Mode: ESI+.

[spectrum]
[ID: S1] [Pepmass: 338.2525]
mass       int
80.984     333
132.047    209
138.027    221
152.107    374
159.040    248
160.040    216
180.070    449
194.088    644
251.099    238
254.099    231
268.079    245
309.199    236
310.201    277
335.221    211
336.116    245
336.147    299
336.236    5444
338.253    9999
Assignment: Tentative composition C20H36NOS+. This scan alone may not settle the call. Eluted at 4.5 min.

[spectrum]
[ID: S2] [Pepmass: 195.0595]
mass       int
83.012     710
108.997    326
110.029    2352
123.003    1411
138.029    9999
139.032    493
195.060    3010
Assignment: No annotation. Eluted at 1.9 min.

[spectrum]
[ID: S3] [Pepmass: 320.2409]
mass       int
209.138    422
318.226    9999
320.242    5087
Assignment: Tentative formulas, best first: C20H34NS+, score 0.08. Eluted at 4.9 min.

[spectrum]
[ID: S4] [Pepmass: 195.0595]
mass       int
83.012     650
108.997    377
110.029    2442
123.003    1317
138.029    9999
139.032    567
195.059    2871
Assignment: Unassigned. Eluted at 5.9 min.

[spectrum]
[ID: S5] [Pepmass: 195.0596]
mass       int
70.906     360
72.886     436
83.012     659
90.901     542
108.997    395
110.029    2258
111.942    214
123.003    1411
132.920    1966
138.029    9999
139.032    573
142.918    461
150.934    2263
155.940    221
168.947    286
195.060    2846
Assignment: No annotation. Eluted at 9.7 min.

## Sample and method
Organism or sample type: Pseudomonas fluorescens
Acquired on: impact HD
Extract: 50% methanol in water
Material: ground coffee culture extract
Time: day 2
Project: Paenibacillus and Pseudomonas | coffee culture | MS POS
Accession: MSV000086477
